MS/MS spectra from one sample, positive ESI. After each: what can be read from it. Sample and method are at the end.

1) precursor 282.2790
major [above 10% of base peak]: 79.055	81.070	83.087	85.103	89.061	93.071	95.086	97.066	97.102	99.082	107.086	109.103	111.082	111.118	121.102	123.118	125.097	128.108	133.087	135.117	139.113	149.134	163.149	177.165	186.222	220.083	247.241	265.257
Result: Fragments with one fitting formula: 139.113 C9H15O+, 128.108 C7H14NO+, 125.097 C8H13O+, 111.118 C8H15+, 111.082 C7H11O+, 109.103 C8H13+, 99.082 C6H11O+, 97.102 C7H13+, 97.066 C6H9O+, 95.086 C7H11+, 85.103 C6H13+, 83.087 C6H11+, 81.070 C6H9+, 79.055 C6H7+. No formula scored well. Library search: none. Eluted at 6.3 min.

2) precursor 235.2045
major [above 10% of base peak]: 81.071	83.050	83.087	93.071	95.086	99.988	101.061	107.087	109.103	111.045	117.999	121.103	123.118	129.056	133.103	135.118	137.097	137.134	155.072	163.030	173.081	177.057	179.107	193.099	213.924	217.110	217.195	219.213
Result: Losses from the precursor: H2O to 217.195. Fragments with one fitting formula: 95.086 C7H11+, 83.087 C6H11+. No formula scored well. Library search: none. Eluted at 6.4 min.

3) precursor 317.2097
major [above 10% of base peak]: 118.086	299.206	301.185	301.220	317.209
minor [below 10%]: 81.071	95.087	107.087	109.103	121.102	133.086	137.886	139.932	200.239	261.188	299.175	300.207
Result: Ion formula C18H30NaO3+; adduct and structure open. This ion alone may not settle the call. Eluted at 6.3 min.

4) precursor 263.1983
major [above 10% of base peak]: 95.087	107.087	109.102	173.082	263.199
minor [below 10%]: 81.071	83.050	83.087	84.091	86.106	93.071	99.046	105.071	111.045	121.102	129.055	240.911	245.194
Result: Fragments with one fitting formula: 109.102 C8H13+, 95.087 C7H11+, 83.087 C6H11+, 83.050 C5H7O+, 81.071 C6H9+. No formula scored well. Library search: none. Eluted at 6.2 min.

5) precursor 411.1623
major [above 10% of base peak]: 89.060 [C4H9O2+]	411.162 [precursor]
minor [below 10%]: 85.103 [C6H13+]	133.086 [C6H13O3+]	151.098 [C6H15O4+]	177.114	215.202	239.153	301.144 [C16H22NaO4+]	365.289	366.298
Result: Likely formula C18H28O9 ([M+Na]+, ion C18H28NaO9+). This ion alone may not settle the call. Eluted at 6.4 min.

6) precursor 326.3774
major [above 10% of base peak]: 214.253 [C14H32N+]	326.377 [precursor]
minor [below 10%]: 83.087 [C6H11+]	89.061	95.017	95.086	98.985	102.129 [C6H16N+]	103.132	123.082	133.087	149.072	151.088	215.259
Result: Ion formula probably C22H48N+. Eluted at 6.5 min.

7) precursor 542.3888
major [above 10% of base peak]: 85.102 [C6H13+]	89.060 [C4H9O2+]	133.086 [C6H13O3+]	177.115 [C11H15NO+•]	215.201 [C13H27O2+]
minor [below 10%]: 81.941	87.045	90.065	117.056	117.092 [C6H13O2+]	171.176	193.217	205.109 [C9H17O5+]	259.229 [C15H31O3+]	276.190	327.204	371.234	418.275	497.372 [C25H53O9+ loss of CH3NO]	498.378
Result: Ion formula probably C26H56NO10+. This spectrum alone may not be enough to confirm it. Eluted at 6.3 min.
Ranked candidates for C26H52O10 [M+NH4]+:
- CC(=O)OCC(C)OCC(C)OCC(C)OCC(C)OCC(C)OCC(C)OCC(C)OCC(C)O (in silico): 0.08
- CC(=O)OCCCOCCCOCCCOCCCOCCCOCCCOCCCOCCCO: 0.05
- something else: 0.87

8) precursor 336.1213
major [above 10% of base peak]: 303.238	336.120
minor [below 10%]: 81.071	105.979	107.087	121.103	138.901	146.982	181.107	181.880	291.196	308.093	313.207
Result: Ion formula C18H19NNaO4+; adduct and structure open. This ion alone may not settle the call. Eluted at 6.3 min.

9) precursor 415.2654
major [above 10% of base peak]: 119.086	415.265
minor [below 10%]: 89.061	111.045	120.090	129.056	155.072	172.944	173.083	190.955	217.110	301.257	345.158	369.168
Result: Fragments with one fitting formula: 129.056 C6H9O3+, 119.086 C9H11+, 111.045 C6H7O2+, 89.061 C4H9O2+. No formula scored well. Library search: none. Eluted at 6.4 min.

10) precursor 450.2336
major [above 10% of base peak]: 111.044 [C6H7O2+]	155.070 [C8H11O3+]	173.081 [C8H13O4+]	217.107 [C10H17O5+]	389.180 [C18H29O9+ loss of C2H7NO]	433.206 [C20H33O10+ loss of NH3]	434.210
minor [below 10%]: 83.050	127.077	129.056	156.073	174.086	199.098	218.114	261.137	345.161	390.192	433.150	435.220
Result: Likely 1,4,7,14,17,20-hexaoxacyclohexacosane-8,13,21,26-tetrone, O=C1CCCCC(=O)OCCOCCOC(=O)CCCCC(=O)OCCOCCO1 (C20H32O10, [M+NH4]+). Eluted at 6.2 min.
Ranked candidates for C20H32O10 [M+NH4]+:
- 1,4,7,14,17,20-hexaoxacyclohexacosane-8,13,21,26-tetrone, O=C1CCCCC(=O)OCCOCCOC(=O)CCCCC(=O)OCCOCCO1: 0.74
- something else: 0.26

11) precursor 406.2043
major [above 10% of base peak]: 155.070 [C8H11O3+]	156.074	173.081 [C8H13O4+]	217.107 [C10H17O5+]	389.179 [C18H29O9+ loss of NH3]	390.192 [C18H30O9+•]
minor [below 10%]: 83.050 [C5H7O+]	97.095	111.045 [C6H7O2+]	132.880	277.706	341.240	391.188
Result: Tentatively 1,4,7,14,17-pentaoxacyclotricosane-8,13,18,23-tetrone, O=C1CCCCC(=O)OCCOC(=O)CCCCC(=O)OCCOCCO1 or a related isomer (C18H28O9, [M+NH4]+). Eluted at 6.3 min.
Ranked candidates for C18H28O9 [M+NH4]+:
- 1,4,7,14,17-pentaoxacyclotricosane-8,13,18,23-tetrone, O=C1CCCCC(=O)OCCOC(=O)CCCCC(=O)OCCOCCO1: 0.37
- something else: 0.63

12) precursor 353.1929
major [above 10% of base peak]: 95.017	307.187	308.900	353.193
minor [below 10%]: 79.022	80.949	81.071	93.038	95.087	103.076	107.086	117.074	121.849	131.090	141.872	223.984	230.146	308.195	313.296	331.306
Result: Ion formula probably C17H30NaO6+. This spectrum alone may not be enough to confirm it. Eluted at 6.5 min.

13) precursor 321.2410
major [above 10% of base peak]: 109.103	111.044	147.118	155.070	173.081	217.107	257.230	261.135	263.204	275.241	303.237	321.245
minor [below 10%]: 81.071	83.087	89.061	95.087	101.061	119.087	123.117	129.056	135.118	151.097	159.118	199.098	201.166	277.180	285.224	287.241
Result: Ion formula probably C20H33O3+. This scan alone may not settle the call. Much of the strong signal is not assigned to this ion. Eluted at 6.4 min.

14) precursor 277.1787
major [above 10% of base peak]: 80.949	149.023 [C8H5O3+]	233.136	235.169 [C15H23O2+ loss of C2H2O]	236.172	277.180 [precursor]
minor [below 10%]: 79.056	81.041	81.071 [C6H9+]	90.978	91.055 [C7H7+]	95.087	105.071	107.087	109.102	117.072	123.117	155.072	163.149	173.082	179.109	201.168	209.026	217.110	219.061	219.143	259.208
Result: Likely formula C17H24O3 ([M+H]+, ion C17H25O3+). Eluted at 6.4 min.
Ranked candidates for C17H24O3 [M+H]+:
- (2,6-ditert-butyl-4-formylphenyl) acetate, CC(=O)Oc1c(C(C)(C)C)cc(C=O)cc1C(C)(C)C: 0.17
- (2,4-ditert-butyl-6-formylphenyl) acetate, CC(=O)Oc1c(C=O)cc(C(C)(C)C)cc1C(C)(C)C: 0.03
- something else: 0.80

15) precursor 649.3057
major [above 10% of base peak]: 111.046	155.070 [C8H11O3+]	173.083	217.111
minor [below 10%]: 161.892	164.092	271.824	547.273
Result: Ion formula probably C30H49O15+. This ion alone may not settle the call. Eluted at 6.3 min.

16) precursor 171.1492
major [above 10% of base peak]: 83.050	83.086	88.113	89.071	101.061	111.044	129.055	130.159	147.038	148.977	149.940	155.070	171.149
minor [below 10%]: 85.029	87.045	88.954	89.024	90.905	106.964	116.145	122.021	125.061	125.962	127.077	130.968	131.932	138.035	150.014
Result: Likely formula C9H18N2O ([M+H]+, ion C9H19N2O+). Eluted at 6.2 min.

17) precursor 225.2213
major [above 10% of base peak]: 81.070 [C6H9+]	83.086 [C6H11+]	90.977	95.086 [C7H11+]	97.103 [C7H13+]	99.082	109.101 [C8H13+]
minor [below 10%]: 84.961	85.030	85.066 [C5H9O+]	85.102	89.061	93.071 [C7H9+]	97.066	99.045	103.077	105.071	107.087	113.061	113.097	121.102	123.118 [C9H15+]	135.118	155.108	162.008	163.150	201.975	220.908
Result: Likely formula C15H28O ([M+H]+, ion C15H29O+). Eluted at 6.3 min.
Ranked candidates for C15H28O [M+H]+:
- Cyclopentadecanone, O=C1CCCCCCCCCCCCCC1: 0.08
- Pentadec-8-en-2-one, CCCCCCC=CCCCCCC(C)=O: 0.03
- something else: 0.89

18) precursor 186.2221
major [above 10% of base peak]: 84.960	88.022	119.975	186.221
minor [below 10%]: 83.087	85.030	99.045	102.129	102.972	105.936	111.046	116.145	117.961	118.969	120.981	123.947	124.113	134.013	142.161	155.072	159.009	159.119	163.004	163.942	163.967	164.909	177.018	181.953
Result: Ion formula C12H28N+; adduct and structure open. Possibly formed in the source. Eluted at 6.4 min.

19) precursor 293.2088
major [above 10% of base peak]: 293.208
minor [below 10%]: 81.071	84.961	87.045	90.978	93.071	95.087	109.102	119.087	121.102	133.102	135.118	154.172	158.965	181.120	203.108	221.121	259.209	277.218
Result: Fragments with one fitting formula: 109.102 C8H13+, 93.071 C7H9+, 87.045 C4H7O2+, 81.071 C6H9+. No formula scored well. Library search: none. Eluted at 6.2 min.

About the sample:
Mass spectrometer: Q Exactive
Preparation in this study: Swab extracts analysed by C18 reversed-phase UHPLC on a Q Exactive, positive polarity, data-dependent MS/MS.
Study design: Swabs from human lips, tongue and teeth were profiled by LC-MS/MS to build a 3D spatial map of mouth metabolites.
Method: C18 RP-UHPLC, Q Exactive, positive mode
Run type: standard
Data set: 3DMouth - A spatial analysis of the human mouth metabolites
Tags: Human, Swab, Mouth, Teeth
